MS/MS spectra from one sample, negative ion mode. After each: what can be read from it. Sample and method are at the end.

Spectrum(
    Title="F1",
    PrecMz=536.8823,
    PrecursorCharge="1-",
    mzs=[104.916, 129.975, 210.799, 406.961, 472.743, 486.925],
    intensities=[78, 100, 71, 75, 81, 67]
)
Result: Reads as inorganic or metal-containing ion. The spectrum may be mixed. tR 0.2 min. CE 35.

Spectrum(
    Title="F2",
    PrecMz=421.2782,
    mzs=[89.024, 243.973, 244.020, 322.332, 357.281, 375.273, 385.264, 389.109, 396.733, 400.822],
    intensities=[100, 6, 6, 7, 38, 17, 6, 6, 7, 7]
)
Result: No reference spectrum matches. Ranked ion formulas (unconfirmed): C25H41O3S- (53% of fragment height). The spectrum may be mixed. tR 1.5 min. CE 35.

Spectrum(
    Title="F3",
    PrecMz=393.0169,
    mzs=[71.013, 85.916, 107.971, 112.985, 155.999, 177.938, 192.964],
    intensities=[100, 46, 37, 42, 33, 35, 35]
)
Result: Reads as inorganic or metal-containing ion. tR 1.6 min. CE 35.

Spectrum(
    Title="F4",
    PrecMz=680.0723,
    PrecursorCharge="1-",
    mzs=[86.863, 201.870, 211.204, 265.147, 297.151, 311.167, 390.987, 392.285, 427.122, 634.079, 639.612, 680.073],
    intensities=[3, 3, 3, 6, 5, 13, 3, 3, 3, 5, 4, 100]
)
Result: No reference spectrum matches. Formula: undetermined. tR 1.8 min. CE 35.

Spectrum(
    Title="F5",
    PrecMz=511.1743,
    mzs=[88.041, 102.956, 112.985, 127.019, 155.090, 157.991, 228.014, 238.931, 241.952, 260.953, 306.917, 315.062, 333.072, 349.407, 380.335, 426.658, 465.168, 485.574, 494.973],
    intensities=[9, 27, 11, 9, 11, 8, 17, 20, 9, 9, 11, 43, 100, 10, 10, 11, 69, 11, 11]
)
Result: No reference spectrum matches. Formula: undetermined. Precursor loses CH2O2 to 465.168. The spectrum may be mixed. tR 2.2 min. CE 35.

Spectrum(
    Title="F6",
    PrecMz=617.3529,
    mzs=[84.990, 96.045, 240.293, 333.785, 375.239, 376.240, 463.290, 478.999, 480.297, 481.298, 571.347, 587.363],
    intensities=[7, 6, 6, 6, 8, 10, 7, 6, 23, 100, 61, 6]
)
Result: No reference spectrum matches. Ranked ion formulas (unconfirmed): C32H49N4O8- (73% of fragment height). Precursor loses CH2O2 to 571.347. tR 2.2 min. CE 35.

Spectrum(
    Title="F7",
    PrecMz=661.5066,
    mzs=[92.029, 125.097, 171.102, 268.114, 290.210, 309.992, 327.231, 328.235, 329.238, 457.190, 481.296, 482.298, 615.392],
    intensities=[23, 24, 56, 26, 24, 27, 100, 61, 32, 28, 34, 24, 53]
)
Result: Ion formula probably C36H72N2O6P-. What was isolated is the M+2 isotope of that ion. tR 2.3 min. CE 35.

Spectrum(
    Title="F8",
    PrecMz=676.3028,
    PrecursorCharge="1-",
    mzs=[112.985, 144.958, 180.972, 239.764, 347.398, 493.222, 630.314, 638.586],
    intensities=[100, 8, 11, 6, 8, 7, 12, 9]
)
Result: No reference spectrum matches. Formula: undetermined. tR 2.4 min. CE 35.

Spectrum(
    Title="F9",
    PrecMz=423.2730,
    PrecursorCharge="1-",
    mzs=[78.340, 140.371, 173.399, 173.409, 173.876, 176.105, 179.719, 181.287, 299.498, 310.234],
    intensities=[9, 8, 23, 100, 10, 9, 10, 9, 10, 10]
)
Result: Ion formula probably C22H40NaO6-. Another ion of the same compound would help confirm this. Some main peaks are unassigned, so the spectrum may be mixed. tR 2.6 min. CE 35.

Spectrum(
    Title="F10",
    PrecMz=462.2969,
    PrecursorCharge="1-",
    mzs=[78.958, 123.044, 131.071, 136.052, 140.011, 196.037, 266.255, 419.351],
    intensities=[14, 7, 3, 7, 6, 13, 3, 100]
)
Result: Ion formula probably C23H45NO6P-. This scan alone may not settle the call. Some main peaks are unassigned, so the spectrum may be mixed. tR 2.7 min. CE 35.

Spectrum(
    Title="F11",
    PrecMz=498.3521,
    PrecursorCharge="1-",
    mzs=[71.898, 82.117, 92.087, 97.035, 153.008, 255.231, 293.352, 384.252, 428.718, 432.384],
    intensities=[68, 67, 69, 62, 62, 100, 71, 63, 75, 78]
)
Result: Ion formula probably C28H49O7-. What was isolated is the M+1 isotope of that ion. tR 2.7 min. CE 35.

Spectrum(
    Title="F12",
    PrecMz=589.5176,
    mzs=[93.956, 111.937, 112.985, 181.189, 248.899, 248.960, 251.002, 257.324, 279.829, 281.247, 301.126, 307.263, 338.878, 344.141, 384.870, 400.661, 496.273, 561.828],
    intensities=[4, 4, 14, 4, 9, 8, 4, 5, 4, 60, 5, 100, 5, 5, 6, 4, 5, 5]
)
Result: Ion formula C38H69O4-; adduct and structure open. Class: Fatty Acyls. This scan alone may not settle the call. tR 3.0 min. CE 35.
Peaks: m/z 307.263 C20H35O2- | m/z 281.247 C18H33O2-

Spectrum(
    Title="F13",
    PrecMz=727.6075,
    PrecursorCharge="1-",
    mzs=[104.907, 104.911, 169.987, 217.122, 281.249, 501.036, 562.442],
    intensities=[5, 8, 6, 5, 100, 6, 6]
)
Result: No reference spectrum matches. Ranked ion formulas (unconfirmed): C43H83O8- (70% of fragment height). Assuming C43H83O8-: main product ions: 281.249 C18H33O2-, 217.122 C14H17O2-. tR 3.0 min. CE 35.

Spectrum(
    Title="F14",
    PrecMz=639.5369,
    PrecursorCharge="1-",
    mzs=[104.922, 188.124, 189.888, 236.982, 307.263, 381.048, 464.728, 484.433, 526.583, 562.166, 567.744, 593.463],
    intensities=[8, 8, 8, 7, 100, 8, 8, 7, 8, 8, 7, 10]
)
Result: Ion formula probably C42H71O4-. This scan alone may not settle the call. tR 3.0 min. CE 35.
Peaks: m/z 307.263 C20H35O2-

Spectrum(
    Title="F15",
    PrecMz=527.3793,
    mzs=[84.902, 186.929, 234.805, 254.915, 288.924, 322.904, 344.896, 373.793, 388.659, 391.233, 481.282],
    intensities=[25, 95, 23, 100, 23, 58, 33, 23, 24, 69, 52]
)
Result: Ion formula probably C30H53O7-. What was isolated is the M+2 isotope of that ion. The spectrum may be mixed. tR 3.2 min. CE 35.

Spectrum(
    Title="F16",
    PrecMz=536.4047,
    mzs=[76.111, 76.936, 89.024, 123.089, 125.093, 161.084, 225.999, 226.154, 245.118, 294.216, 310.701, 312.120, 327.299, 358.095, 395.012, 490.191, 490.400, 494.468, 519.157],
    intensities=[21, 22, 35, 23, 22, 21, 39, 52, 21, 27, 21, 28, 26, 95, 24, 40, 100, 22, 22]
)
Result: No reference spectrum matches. Formula: undetermined. Precursor loses CH2O2 to 490.400. The spectrum may be mixed. tR 3.2 min. CE 35.

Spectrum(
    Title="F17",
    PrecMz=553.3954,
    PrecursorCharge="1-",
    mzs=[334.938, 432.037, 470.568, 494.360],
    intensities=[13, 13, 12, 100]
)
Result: Ion formula probably C30H58NaO5S-. Another ion of the same compound would help confirm this. Some main peaks are unassigned, so the spectrum may be mixed. The spectrum may be mixed. tR 3.2 min. CE 35.

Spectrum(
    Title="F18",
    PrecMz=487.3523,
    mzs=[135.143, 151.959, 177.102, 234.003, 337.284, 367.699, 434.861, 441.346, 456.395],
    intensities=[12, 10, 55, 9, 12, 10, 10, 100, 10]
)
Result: Ion formula probably C29H47N2O4-. tR 3.4 min. CE 35.
Peaks: m/z 441.346 C28H45N2O2- (CH2O2 lost) | m/z 337.284 C20H37N2O2- | m/z 177.102 C10H13N2O-

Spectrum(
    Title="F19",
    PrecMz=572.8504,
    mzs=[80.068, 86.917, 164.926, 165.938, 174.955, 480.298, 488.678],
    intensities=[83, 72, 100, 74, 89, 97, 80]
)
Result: Reads as inorganic or metal-containing ion. tR 3.6 min. CE 35.

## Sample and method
Organism: Homo sapiens
MS platform: Obitrap ID-X Tribrid
Study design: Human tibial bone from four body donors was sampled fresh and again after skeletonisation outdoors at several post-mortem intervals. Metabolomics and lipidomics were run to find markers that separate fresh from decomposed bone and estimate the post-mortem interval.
This injection: decomposition stage: Fresh; method: HILIC, negative ESI, metabolomics; material: tibial bone; clinical group: deceased body donor; time: 2-10 days (fresh, pre-placement)
Data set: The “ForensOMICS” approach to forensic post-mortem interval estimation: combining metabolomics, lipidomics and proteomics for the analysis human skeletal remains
